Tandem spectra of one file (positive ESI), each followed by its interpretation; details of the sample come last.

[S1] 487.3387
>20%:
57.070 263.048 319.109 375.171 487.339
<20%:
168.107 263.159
Tentative composition C25H52KO6+. This ion alone may not settle the call. Much of the strong signal is not assigned to this ion. RT 500 s.

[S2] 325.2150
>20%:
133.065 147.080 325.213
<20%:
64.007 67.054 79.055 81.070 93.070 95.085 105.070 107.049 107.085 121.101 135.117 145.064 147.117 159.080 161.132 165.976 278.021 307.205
Precursor loses H2O to 307.205. Ranked ion formulas (unconfirmed): C22H29O2+, score 0.75. Assuming C22H29O2+: fragment formulas: 307.205 C22H27O+, 161.132 C12H17+, 159.080 C11H11O+, 147.117 C11H15+, 147.080 C10H11O+, 145.064 C10H9O+, 135.117 C10H15+, 133.065 C9H9O+, 121.101 C9H13+, 107.085 C8H11+, 107.049 C7H7O+, 105.070 C8H9+, 95.085 C7H11+, 93.070 C7H9+, 81.070 C6H9+, 79.055 C6H7+, 67.054 C5H7+. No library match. RT 473 s.

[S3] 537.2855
>20%:
509.290 [C32H37N4O2+] 537.284 [C33H37N4O3+ precursor]
<20%:
62.063 112.863 322.776 381.293 422.247 [C30H32NO+] 437.270 [C29H33N4+]
Tentative composition C33H37N4O3+. Class: Tetrapyrroles and derivatives. Confidence 0.72. RT 466 s.
Chance of each structure for C33H36N4O3 [M+H]+: C=Cc1c(C)c2[nH]c1=CC1=NC(=Cc3[nH]c4c(c3C)C(=O)OC(=O)C4C3N=C(C=2)C(C)C3CCC)C(CC)=C1C (0.13); C=Cc1c(C)c2cc3nc(c(C)c4nc(cc5[nH]c(cc1[nH]2)c(C)c5CC)C(C)=C4)C(CCC(=O)OC=O)C3C (0.10); C=Cc1c2[nH]c(c1C)C=C1NC(=C3CC(=O)OC(=O)c4c3[nH]c(c4C)C=c3[nH]c(c(C)c3CC)=C2)C(CC)C1C (0.04); none of these (0.73)

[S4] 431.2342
>20%:
57.070 [C4H9+] 263.047 [C13H12O4P+] 319.109 [C17H20O4P+] 375.172 [C21H28O4P+]
<20%:
188.102 189.152 219.772 234.257
C25H36O4P+; most likely C25H35O4P as [M+H]+. No structure assigned. Confidence 0.72. RT 462 s.

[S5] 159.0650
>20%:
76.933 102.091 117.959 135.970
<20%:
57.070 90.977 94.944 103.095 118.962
Reads as inorganic or metal-containing ion. Confidence 0.80. RT 504 s.

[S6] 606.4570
>20%:
81.070 [C6H9+] 95.086 [C7H11+] 307.263 [C20H35O2+]
<20%:
67.055 [C5H7+] 69.070 [C5H9+] 89.060 107.085 [C8H11+] 109.102 [C8H13+] 133.086 308.267 518.087
C32H64NO9+; most likely C32H60O9 as [M+NH4]+. No structure assigned. Class: Fatty Acyls. Confidence 0.88. RT 469 s.
Chance of each structure for C32H60O9 [M+NH4]+: CCCCCC=CCC=CCCCCCCCC(=O)OCCOCCOCCOCCOCCOCCOCCO (in silico) (0.18); none of these (0.82)

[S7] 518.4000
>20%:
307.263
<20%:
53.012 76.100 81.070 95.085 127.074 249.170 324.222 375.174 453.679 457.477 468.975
Tentative composition C26H57NNaO7+. This ion alone may not settle the call. Much of the strong signal is not assigned to this ion. RT 474 s.

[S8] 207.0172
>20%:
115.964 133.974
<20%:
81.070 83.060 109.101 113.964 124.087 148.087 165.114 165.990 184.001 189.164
No confident formula. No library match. RT 473 s.

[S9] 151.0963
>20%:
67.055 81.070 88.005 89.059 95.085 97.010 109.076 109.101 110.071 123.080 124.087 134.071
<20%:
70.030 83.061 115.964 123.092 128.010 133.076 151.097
Precursor loses NH3 to 134.071. Fragments with one fitting formula: 134.071 C7H8N3+, 124.087 C6H10N3+, 123.092 C7H11N2+, 110.071 C5H8N3+, 109.076 C6H9N2+, 89.059 C4H9O2+, 83.061 C4H7N2+. Commonly read as 110.071 (histidine immonium), 89.059 (polyethylene glycol unit), though other structures fit. No confident formula. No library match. RT 447 s.

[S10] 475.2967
>20%:
251.047 [C12H12O4P+] 307.110 [C16H20O4P+] 363.172 [C20H28O4P+]
<20%:
57.070 [C4H9+] 81.070 [C6H9+] 95.086 [C7H11+]
[M+H]+ of C28H43O4P; best candidate, uncertain: bis(2,4-ditert-butylphenyl) hydrogen phosphate, CC(C)(C)c1ccc(OP(=O)(O)Oc2ccc(C(C)(C)C)cc2C(C)(C)C)c(C(C)(C)C)c1. Class: Organic phosphoric acids and derivatives. Confidence 0.57. RT 474 s.
Chance of each structure for C28H43O4P [M+H]+: bis(2,4-ditert-butylphenyl) hydrogen phosphate, CC(C)(C)c1ccc(OP(=O)(O)Oc2ccc(C(C)(C)C)cc2C(C)(C)C)c(C(C)(C)C)c1 (0.57); none of these (0.43)

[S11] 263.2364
>20%:
67.055 [C5H7+] 81.070 [C6H9+] 95.085 [C7H11+] 109.101 [C8H13+] 119.086 [C9H11+] 123.117 [C9H15+] 133.101 [C10H13+] 147.117 [C11H15+] 245.226 [C18H29+] 263.236 [C18H31O+ precursor]
<20%:
55.055 [C4H7+] 57.070 [C4H9+] 69.070 [C5H9+] 79.054 [C6H7+] 83.086 [C6H11+] 91.054 [C7H7+] 93.070 [C7H9+] 97.065 [C6H9O+] 105.070 [C8H9+] 107.085 [C8H11+] 121.101 [C9H13+] 135.117 [C10H15+] 137.132 [C10H17+] 149.133 [C11H17+] 161.132 [C12H17+] 163.148 [C12H19+] 175.148 [C13H19+] 189.164 [C14H21+]
Ion formula C18H31O+; adduct and structure open. Class: Fatty Acyls. Confidence 1.00. RT 473 s.

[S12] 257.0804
>20%:
131.049 [C9H7O+] 153.018 [C7H5O4+] 257.081 [C15H13O4+ precursor]
<20%:
233.901 240.070
C15H13O4+; most likely C15H12O4 as [M+H]+. No structure assigned. Confidence 0.97. RT 491 s.
Chance of each structure for C15H12O4 [M+H]+: O=C1CC(=C2C=CCC=C2)Oc2cc(O)cc(O)c21 (in silico) (0.12); O=C1C=C(O)CC(=O)C1=C(O)C=Cc1ccccc1 (in silico) (0.08); none of these (0.80)

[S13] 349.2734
>20%:
123.080 [C8H11O+] 179.143 [C12H19O+] 293.209 349.274 [C22H37O3+ precursor]
<20%:
69.070 [C5H9+] 81.070 [C6H9+] 95.085 [C7H11+] 107.085 [C8H11+] 109.064 [C7H9O+] 137.096 [C9H13O+] 180.146 267.206 318.797 331.265
Tentatively 12,15-Epoxy-13,14-dimethyleicosa-10,12,14-trienoic acid, CCCCCc1oc(C=CCCCCCCCCC(=O)O)c(C)c1C or a related isomer (C22H36O3, [M+H]+). Confidence 0.50. RT 478 s.
Chance of each structure for C22H36O3 [M+H]+: 12,15-Epoxy-13,14-dimethyleicosa-10,12,14-trienoic acid, CCCCCc1oc(C=CCCCCCCCCC(=O)O)c(C)c1C (0.30); none of these (0.70)

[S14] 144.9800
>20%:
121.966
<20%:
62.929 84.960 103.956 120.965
Reads as inorganic or metal-containing ion. Confidence 0.80. RT 442 s.

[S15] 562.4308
>20%:
307.262 [C20H35O2+]
<20%:
67.055 [C5H7+] 81.070 [C6H9+] 89.060 95.086 [C7H11+] 107.085 [C8H11+] 109.101 [C8H13+] 308.269
Tentatively CCCCCC=CCC=CCCCCCCCC(=O)OCCOCCOCCOCCOCCOCCO or a related isomer (C30H56O8, [M+NH4]+). Class: Fatty Acyls. Confidence 0.63. RT 472 s.
Chance of each structure for C30H56O8 [M+NH4]+: CCCCCC=CCC=CCCCCCCCC(=O)OCCOCCOCCOCCOCCOCCO (0.63); none of these (0.37)

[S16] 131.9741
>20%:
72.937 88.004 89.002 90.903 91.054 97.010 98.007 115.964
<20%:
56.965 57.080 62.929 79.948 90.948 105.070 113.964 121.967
Reads as inorganic or metal-containing ion. A better scan would help confirm this. Confidence 0.78. RT 446 s.

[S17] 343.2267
>20%:
67.055 [C5H7+] 81.070 [C6H9+] 95.085 [C7H11+] 109.101 [C8H13+] 123.117 [C9H15+] 151.039 [C8H7O3+] 325.215 [C22H29O2+] 343.227 [C22H31O3+ precursor]
<20%:
83.086 [C6H11+] 84.006 93.070 [C7H9+] 107.086 [C8H11+] 119.086 [C9H11+] 121.101 [C9H13+] 133.064 [C9H9O+] 135.116 [C10H15+] 137.095 [C9H13O+] 145.064 [C10H9O+] 147.080 [C10H11O+] 147.117 [C11H15+] 161.060 [C10H9O2+] 161.132 [C12H17+] 179.069 179.144 191.071 [C11H11O3+] 193.881 226.227 307.206 [C22H27O+]
Tentatively C=CCC=CCC=CCCCCCCCc1cccc(O)c1C(=O)O or a related isomer (C22H30O3, [M+H]+). Confidence 0.55. RT 471 s.
Chance of each structure: C=CCC=CCC=CCCCCCCCc1cccc(O)c1C(=O)O as [M+H]+ (0.55); CCCC(O)C=CC=CCCCCCCCc1cccc(O)c1C(=O)O as [M+H-H2O]+ (0.04); none of these (0.41)

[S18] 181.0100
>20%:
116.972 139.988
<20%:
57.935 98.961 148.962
Reads as inorganic or metal-containing ion. Confidence 0.80. RT 487 s.

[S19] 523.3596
>20%:
211.094 [C9H16NaO4+] 523.359 [C28H52NaO7+ precursor]
<20%:
57.070 [C4H9+] 64.992 67.054 [C5H7+] 71.086 [C5H11+] 76.881 125.136 133.938 185.941 240.058 313.271 333.851 399.948
Tentative composition C28H52NaO7+. RT 502 s.

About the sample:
Sample origin: Homo sapiens
MS platform: Q Exactive
Material: stool
Treatment: sleep restriction/sleep loss
Time: visit 1
Method: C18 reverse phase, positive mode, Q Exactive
Extract: ethanol-water (9:1)
Dataset: ONR Primary - Stool
